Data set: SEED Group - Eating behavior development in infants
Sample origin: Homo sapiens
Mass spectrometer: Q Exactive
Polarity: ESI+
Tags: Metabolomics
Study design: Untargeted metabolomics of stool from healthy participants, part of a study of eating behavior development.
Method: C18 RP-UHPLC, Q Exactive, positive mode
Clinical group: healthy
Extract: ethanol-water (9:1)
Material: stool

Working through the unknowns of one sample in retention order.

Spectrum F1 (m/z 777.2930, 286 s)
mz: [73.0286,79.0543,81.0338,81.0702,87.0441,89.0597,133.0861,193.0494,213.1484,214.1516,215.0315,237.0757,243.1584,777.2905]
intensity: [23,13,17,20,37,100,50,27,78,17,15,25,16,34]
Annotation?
Best ion formula, uncertain: C36H50NaO17+. This ion alone may not settle the call.
Peak formulas, by exact mass: 73.0286 C3H5O2+ | 79.0543 C6H7+ | 81.0338 C5H5O+ | 81.0702 C6H9+ | 87.0441 C4H7O2+ | 89.0597 C4H9O2+ | 193.0494 C10H9O4+ | 213.1484 C12H21O3+ | 215.0315 C10H8NaO4+ | 237.0757 C12H13O5+ | 243.1584 C13H23O4+ | 777.2905 precursor

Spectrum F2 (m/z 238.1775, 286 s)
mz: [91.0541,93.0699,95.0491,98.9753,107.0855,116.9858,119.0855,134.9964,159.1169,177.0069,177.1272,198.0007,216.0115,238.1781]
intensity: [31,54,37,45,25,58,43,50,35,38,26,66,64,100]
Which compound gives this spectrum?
The ion is C12H25NNaO2+. This ion alone may not settle the call.

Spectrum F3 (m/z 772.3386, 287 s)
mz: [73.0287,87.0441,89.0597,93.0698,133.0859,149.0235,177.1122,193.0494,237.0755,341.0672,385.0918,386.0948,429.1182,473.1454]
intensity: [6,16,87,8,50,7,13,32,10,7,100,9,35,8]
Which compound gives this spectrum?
Best ion formula, uncertain: C36H54NO17+.
Peak formulas, by exact mass: 73.0287 C3H5O2+ | 87.0441 C4H7O2+ | 89.0597 C4H9O2+ | 93.0698 C7H9+ | 149.0235 C8H5O3+ | 177.1122 C8H17O4+ | 193.0494 C10H9O4+ | 237.0755 C12H13O5+ | 385.0918 C20H17O8+
Ranked candidates for C36H50O17 [M+NH4]+: 0.10 O=C(OCCOCCOCCOCCO)c1ccc(C(=O)OCCOCCOC(=O)c2ccc(C(=O)OCCOCCOCCOCCO)cc2)cc1 (in silico) | 0.90 none of these

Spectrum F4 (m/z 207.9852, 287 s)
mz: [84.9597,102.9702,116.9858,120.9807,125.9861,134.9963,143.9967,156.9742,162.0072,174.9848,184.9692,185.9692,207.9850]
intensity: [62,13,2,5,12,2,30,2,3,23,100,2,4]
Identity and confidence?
Likely inorganic or metal-containing ion.

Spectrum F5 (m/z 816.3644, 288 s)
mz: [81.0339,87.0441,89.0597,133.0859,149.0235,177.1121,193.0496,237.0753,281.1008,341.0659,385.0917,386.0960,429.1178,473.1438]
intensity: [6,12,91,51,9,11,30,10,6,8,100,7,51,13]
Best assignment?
C38H58NO18+; most likely C38H54O18 as [M+NH4]+. No structure assigned.
Peak formulas, by exact mass: 81.0339 C5H5O+ | 87.0441 C4H7O2+ | 89.0597 C4H9O2+ | 149.0235 C8H5O3+ | 177.1121 C8H17O4+ | 193.0496 C10H9O4+ | 237.0753 C12H13O5+ | 341.0659 C18H13O7+ | 385.0917 C20H17O8+ | 429.1178 C22H21O9+

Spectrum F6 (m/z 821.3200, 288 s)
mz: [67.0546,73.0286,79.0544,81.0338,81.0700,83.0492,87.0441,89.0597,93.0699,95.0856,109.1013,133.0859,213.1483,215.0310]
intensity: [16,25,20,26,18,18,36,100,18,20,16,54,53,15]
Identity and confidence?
C38H54NaO18+; most likely C38H54O18 as [M+Na]+. No structure assigned. This ion alone may not settle the call.
Peak formulas, by exact mass: 67.0546 C5H7+ | 73.0286 C3H5O2+ | 79.0544 C6H7+ | 81.0338 C5H5O+ | 81.0700 C6H9+ | 83.0492 C5H7O+ | 87.0441 C4H7O2+ | 89.0597 C4H9O2+ | 93.0699 C7H9+ | 95.0856 C7H11+ | 109.1013 C8H13+ | 213.1483 C12H21O3+ | 215.0310 C10H8NaO4+

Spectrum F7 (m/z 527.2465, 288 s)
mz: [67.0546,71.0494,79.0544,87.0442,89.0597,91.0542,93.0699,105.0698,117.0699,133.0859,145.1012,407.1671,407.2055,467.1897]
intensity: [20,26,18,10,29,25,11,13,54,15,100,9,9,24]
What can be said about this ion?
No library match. Ranked ion formulas (unconfirmed): C24H40NaO11+, score 0.27. Low-mass fragments fit 145.1012 C11H13+, 117.0699 C9H9+, 105.0698 C8H9+, 93.0699 C7H9+, 91.0542 C7H7+, 89.0597 C4H9O2+, 87.0442 C4H7O2+, 79.0544 C6H7+, 71.0494 C4H7O+, 67.0546 C5H7+. Possible markers: 91.0542 (benzyl or tropylium), 89.0597 (polyethylene glycol unit).

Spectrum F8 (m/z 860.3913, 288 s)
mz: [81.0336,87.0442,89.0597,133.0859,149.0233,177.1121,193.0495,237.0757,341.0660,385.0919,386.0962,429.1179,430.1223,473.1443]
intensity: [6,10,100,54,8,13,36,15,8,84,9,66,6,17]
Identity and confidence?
C40H62NO19+; most likely C40H58O19 as [M+NH4]+. No structure assigned.
Peak formulas, by exact mass: 81.0336 C5H5O+ | 87.0442 C4H7O2+ | 89.0597 C4H9O2+ | 149.0233 C8H5O3+ | 177.1121 C8H17O4+ | 193.0495 C10H9O4+ | 237.0757 C12H13O5+ | 341.0660 C18H13O7+ | 385.0919 C20H17O8+ | 429.1179 C22H21O9+ | 473.1443 C24H25O10+

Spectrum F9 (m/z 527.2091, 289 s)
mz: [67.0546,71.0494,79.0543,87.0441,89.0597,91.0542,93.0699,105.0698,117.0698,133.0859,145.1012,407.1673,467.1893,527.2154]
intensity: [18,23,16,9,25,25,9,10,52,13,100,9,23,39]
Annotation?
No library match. Ranked ion formulas (unconfirmed): C29H35O7S+, score 0.35; C23H36NaO12+, score 0.25. Precursor loses C2H4O2 to 467.1893. Low-mass fragments fit 145.1012 C11H13+, 117.0698 C9H9+, 105.0698 C8H9+, 93.0699 C7H9+, 91.0542 C7H7+, 89.0597 C4H9O2+, 87.0441 C4H7O2+, 79.0543 C6H7+, 71.0494 C4H7O+, 67.0546 C5H7+. Possible markers: 91.0542 (benzyl or tropylium), 89.0597 (polyethylene glycol unit).

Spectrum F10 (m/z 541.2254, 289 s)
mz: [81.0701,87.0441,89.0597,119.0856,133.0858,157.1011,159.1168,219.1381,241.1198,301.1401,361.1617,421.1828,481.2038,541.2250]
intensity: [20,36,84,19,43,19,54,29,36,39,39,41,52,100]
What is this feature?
Best ion formula, uncertain: C24H38NaO12+.
Peak formulas, by exact mass: 81.0701 C6H9+ | 87.0441 C4H7O2+ | 89.0597 C4H9O2+ | 119.0856 C9H11+ | 157.1011 C12H13+ | 159.1168 C12H15+ | 219.1381 C14H19O2+ | 241.1198 C14H18NaO2+ | 301.1401 C16H22NaO4+ | 361.1617 C18H26NaO6+ | 421.1828 C20H30NaO8+ | 481.2038 C22H34NaO10+ (C2H4O2 lost) | 541.2250 precursor

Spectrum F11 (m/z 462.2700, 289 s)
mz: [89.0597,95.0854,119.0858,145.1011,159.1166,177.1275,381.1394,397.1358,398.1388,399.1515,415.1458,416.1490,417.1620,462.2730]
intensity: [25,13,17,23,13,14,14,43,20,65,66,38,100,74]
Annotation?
Best ion formula, uncertain: C22H40NO9+. This spectrum alone may not be enough to confirm it.

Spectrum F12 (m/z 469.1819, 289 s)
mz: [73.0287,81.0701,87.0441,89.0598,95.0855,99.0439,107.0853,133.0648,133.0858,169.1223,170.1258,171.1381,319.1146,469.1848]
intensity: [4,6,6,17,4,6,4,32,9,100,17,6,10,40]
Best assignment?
C24H30NaO8+; most likely C24H30O8 as [M+Na]+. No structure assigned. A better scan would help confirm this.
Peak formulas, by exact mass: 81.0701 C6H9+ | 87.0441 C4H7O2+ | 89.0598 C4H9O2+ | 95.0855 C7H11+ | 99.0439 C5H7O2+ | 107.0853 C8H11+ | 133.0648 C9H9O+ | 169.1223 C10H17O2+ | 171.1381 C10H19O2+ | 319.1146 C15H20NaO6+ | 469.1848 precursor

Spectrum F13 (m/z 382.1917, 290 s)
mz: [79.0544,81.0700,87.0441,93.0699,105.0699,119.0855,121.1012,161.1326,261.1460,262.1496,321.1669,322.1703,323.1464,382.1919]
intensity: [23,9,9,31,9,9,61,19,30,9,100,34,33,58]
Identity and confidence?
C18H30NaO7+; most likely C18H30O7 as [M+Na]+. No structure assigned. What was isolated is the M+1 isotope of that ion.

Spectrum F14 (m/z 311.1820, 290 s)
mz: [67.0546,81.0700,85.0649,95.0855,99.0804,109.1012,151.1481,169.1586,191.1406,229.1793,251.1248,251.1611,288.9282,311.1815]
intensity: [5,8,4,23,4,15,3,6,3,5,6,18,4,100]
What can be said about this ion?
C15H28NaO5+; most likely C15H28O5 as [M+Na]+. No structure assigned. A better scan would help confirm this.
Peak formulas, by exact mass: 67.0546 C5H7+ | 81.0700 C6H9+ | 85.0649 C5H9O+ | 95.0855 C7H11+ | 99.0804 C6H11O+ | 109.1012 C8H13+ | 151.1481 C11H19+ | 169.1586 C11H21O+ | 191.1406 C11H20NaO+ | 229.1793 C13H25O3+ (C2H3NaO2 lost) | 251.1248 C12H20NaO4+ (C3H8O lost) | 251.1611 C13H24NaO3+ (C2H4O2 lost) | 311.1815 precursor

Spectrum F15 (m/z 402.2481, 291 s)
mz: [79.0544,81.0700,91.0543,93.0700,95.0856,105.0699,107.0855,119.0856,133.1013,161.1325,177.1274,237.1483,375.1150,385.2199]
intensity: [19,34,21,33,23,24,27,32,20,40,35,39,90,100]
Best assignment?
Best ion formula, uncertain: C20H36NO7+. A better scan would help confirm this.
Peak formulas, by exact mass: 79.0544 C6H7+ | 81.0700 C6H9+ | 91.0543 C7H7+ | 93.0700 C7H9+ | 95.0856 C7H11+ | 105.0699 C8H9+ | 107.0855 C8H11+ | 119.0856 C9H11+ | 161.1325 C12H17+ | 177.1274 C12H17O+ | 237.1483 C14H21O3+

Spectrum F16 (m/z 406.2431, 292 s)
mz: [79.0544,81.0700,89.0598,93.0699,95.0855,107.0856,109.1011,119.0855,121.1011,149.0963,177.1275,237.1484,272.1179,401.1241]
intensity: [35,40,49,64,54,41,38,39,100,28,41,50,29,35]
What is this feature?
C19H36NO8+; most likely C19H32O8 as [M+NH4]+. No structure assigned.
Peak formulas, by exact mass: 79.0544 C6H7+ | 81.0700 C6H9+ | 89.0598 C4H9O2+ | 93.0699 C7H9+ | 95.0855 C7H11+ | 107.0856 C8H11+ | 109.1011 C8H13+ | 119.0855 C9H11+ | 121.1011 C9H13+ | 149.0963 C10H13O+ | 177.1275 C12H17O+

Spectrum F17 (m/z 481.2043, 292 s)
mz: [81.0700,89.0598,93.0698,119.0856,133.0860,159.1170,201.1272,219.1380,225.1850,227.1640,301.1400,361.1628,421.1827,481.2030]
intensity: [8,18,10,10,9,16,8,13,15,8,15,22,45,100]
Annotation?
C22H34NaO10+; most likely C22H34O10 as [M+Na]+. No structure assigned.
Peak formulas, by exact mass: 81.0700 C6H9+ | 89.0598 C4H9O2+ | 93.0698 C7H9+ | 119.0856 C9H11+ | 159.1170 C12H15+ | 201.1272 C14H17O+ | 219.1380 C14H19O2+ | 225.1850 C14H25O2+ | 227.1640 C13H23O3+ | 301.1400 C16H22NaO4+ | 361.1628 C18H26NaO6+ | 421.1827 C20H30NaO8+ (C2H4O2 lost) | 481.2030 precursor

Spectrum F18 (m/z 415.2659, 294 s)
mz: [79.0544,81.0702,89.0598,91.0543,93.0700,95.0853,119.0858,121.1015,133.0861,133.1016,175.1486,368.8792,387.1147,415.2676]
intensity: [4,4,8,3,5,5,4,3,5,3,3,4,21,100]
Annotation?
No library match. Formula: undetermined. Low-mass fragments fit 121.1015 C9H13+, 119.0858 C9H11+, 95.0853 C7H11+, 93.0700 C7H9+, 91.0543 C7H7+, 89.0598 C4H9O2+, 81.0702 C6H9+, 79.0544 C6H7+. Possible markers: 91.0543 (benzyl or tropylium), 89.0598 (polyethylene glycol unit).

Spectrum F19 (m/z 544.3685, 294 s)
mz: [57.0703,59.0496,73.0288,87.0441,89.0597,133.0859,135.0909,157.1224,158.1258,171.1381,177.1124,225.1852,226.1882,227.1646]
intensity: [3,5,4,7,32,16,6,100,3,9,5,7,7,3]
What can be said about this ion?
[M+NH4]+ of C25H50O11; best candidate, uncertain: CCCCCCC(=O)OCCOCCOCCOCCOCCOCCOCCOCCOCCO. Class: Fatty Acyls.
Peak formulas, by exact mass: 59.0496 C3H7O+ | 87.0441 C4H7O2+ | 89.0597 C4H9O2+ | 157.1224 C9H17O2+ | 171.1381 C10H19O2+ | 177.1124 C8H17O4+ | 225.1852 C14H25O2+
Ranked candidates for C25H50O11 [M+NH4]+: 0.63 CCCCCCC(=O)OCCOCCOCCOCCOCCOCCOCCOCCOCCO | 0.37 none of these

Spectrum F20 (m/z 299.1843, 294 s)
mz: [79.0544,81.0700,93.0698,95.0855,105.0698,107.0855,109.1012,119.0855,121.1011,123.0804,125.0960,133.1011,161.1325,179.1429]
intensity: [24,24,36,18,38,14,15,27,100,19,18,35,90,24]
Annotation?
C16H27O5+; most likely C16H26O5 as [M+H]+. No structure assigned.
Peak formulas, by exact mass: 79.0544 C6H7+ | 81.0700 C6H9+ | 93.0698 C7H9+ | 95.0855 C7H11+ | 105.0698 C8H9+ | 107.0855 C8H11+ | 109.1012 C8H13+ | 119.0855 C9H11+ | 121.1011 C9H13+ | 123.0804 C8H11O+ | 125.0960 C8H13O+ | 161.1325 C12H17+ | 179.1429 C12H19O+

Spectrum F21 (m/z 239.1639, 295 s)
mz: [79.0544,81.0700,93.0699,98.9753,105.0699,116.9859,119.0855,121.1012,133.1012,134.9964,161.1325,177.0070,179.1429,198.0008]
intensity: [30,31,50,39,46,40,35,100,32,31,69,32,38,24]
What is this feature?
C14H23O3+; most likely C14H22O3 as [M+H]+. No structure assigned.
Peak formulas, by exact mass: 79.0544 C6H7+ | 81.0700 C6H9+ | 93.0699 C7H9+ | 105.0699 C8H9+ | 119.0855 C9H11+ | 121.1012 C9H13+ | 161.1325 C12H17+ (C2H6O3 lost) | 179.1429 C12H19O+ (C2H4O2 lost)

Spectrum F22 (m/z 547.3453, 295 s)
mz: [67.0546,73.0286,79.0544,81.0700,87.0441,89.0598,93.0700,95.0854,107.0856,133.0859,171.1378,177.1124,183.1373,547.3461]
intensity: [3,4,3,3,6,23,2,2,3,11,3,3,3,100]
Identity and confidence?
Best ion formula, uncertain: C26H52NaO10+. This ion alone may not settle the call.
Peak formulas, by exact mass: 67.0546 C5H7+ | 73.0286 C3H5O2+ | 79.0544 C6H7+ | 81.0700 C6H9+ | 87.0441 C4H7O2+ | 89.0598 C4H9O2+ | 93.0700 C7H9+ | 95.0854 C7H11+ | 107.0856 C8H11+ | 171.1378 C10H19O2+ | 177.1124 C8H17O4+ | 183.1373 C11H19O2+ | 547.3461 precursor

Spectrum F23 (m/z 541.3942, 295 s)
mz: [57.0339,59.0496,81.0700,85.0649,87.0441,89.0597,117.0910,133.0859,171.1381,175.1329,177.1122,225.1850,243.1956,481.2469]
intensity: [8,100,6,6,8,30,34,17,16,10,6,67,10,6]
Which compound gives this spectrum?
[M+H]+ of C27H56O10, probably PPG (9), CC(O)COC(C)COC(C)COC(C)COC(C)COC(C)COC(C)COC(C)COC(C)CO.
Peak formulas, by exact mass: 57.0339 C3H5O+ | 59.0496 C3H7O+ | 81.0700 C6H9+ | 85.0649 C5H9O+ | 87.0441 C4H7O2+ | 89.0597 C4H9O2+ | 117.0910 C6H13O2+ | 171.1381 C10H19O2+ | 175.1329 C9H19O3+ | 177.1122 C8H17O4+ | 225.1850 C14H25O2+ | 243.1956 C14H27O3+
Ranked candidates for C27H56O10 [M+H]+: 0.86 PPG (9), CC(O)COC(C)COC(C)COC(C)COC(C)COC(C)COC(C)COC(C)COC(C)CO | 0.14 none of these

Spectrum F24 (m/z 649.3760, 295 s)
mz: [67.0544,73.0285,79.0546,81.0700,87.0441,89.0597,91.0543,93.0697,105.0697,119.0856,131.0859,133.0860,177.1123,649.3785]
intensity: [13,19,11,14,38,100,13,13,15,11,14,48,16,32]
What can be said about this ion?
C30H58NaO13+; most likely C30H58O13 as [M+Na]+. No structure assigned. This ion alone may not settle the call.
Peak formulas, by exact mass: 67.0544 C5H7+ | 73.0285 C3H5O2+ | 79.0546 C6H7+ | 81.0700 C6H9+ | 87.0441 C4H7O2+ | 89.0597 C4H9O2+ | 91.0543 C7H7+ | 93.0697 C7H9+ | 105.0697 C8H9+ | 119.0856 C9H11+ | 131.0859 C10H11+ | 177.1123 C8H17O4+ | 649.3785 precursor

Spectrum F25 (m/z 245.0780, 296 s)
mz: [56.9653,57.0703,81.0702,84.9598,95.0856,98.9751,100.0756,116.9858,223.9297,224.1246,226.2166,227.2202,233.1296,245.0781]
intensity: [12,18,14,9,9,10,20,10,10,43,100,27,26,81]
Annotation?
Best ion formula, uncertain: C12H14NaO4+. A better scan would help confirm this. Much of the strong signal is not assigned to this ion.

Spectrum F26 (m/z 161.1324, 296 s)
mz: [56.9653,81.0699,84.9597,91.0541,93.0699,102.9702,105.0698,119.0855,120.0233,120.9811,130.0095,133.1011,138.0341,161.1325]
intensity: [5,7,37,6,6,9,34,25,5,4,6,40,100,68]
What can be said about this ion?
Best ion formula, uncertain: C12H17+.

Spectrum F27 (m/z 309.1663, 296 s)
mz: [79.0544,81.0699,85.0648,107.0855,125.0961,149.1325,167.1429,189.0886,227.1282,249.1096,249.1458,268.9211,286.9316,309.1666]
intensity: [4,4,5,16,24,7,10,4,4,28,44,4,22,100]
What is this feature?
Best ion formula, uncertain: C15H26NaO5+. A better scan would help confirm this.
Peak formulas, by exact mass: 79.0544 C6H7+ | 81.0699 C6H9+ | 85.0648 C5H9O+ | 107.0855 C8H11+ | 125.0961 C8H13O+ | 149.1325 C11H17+ | 167.1429 C11H19O+ | 189.0886 C10H14NaO2+ | 227.1282 C12H19O4+ (C3H7NaO lost) | 249.1096 C12H18NaO4+ (C3H8O lost) | 249.1458 C13H22NaO3+ (C2H4O2 lost) | 309.1666 precursor

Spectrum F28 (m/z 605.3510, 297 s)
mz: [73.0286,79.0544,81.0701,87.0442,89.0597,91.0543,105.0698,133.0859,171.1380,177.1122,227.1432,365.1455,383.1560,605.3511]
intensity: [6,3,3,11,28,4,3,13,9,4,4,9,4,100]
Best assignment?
Best ion formula, uncertain: C28H54NaO12+. This spectrum alone may not be enough to confirm it.
Peak formulas, by exact mass: 73.0286 C3H5O2+ | 79.0544 C6H7+ | 81.0701 C6H9+ | 87.0442 C4H7O2+ | 89.0597 C4H9O2+ | 91.0543 C7H7+ | 105.0698 C8H9+ | 171.1380 C10H19O2+ | 177.1122 C8H17O4+ | 227.1432 C16H19O+ | 365.1455 C15H25O10+ | 383.1560 C15H27O11+ | 605.3511 precursor
Ranked candidates for C28H54O12 [M+Na]+: 0.45 CCCCCCCCCC(=O)OCCOCCOCCOCCOCCOCCOCCOCCOCC(=O)O | 0.55 none of these

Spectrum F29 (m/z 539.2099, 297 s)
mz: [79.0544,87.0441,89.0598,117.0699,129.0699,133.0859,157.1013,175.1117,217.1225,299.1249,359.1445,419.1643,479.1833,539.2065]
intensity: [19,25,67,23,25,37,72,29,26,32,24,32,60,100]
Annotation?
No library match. Formula: undetermined. Low-mass fragments fit 157.1013 C12H13+, 129.0699 C10H9+, 117.0699 C9H9+, 89.0598 C4H9O2+, 87.0441 C4H7O2+, 79.0544 C6H7+. Possible markers: 89.0598 (polyethylene glycol unit).
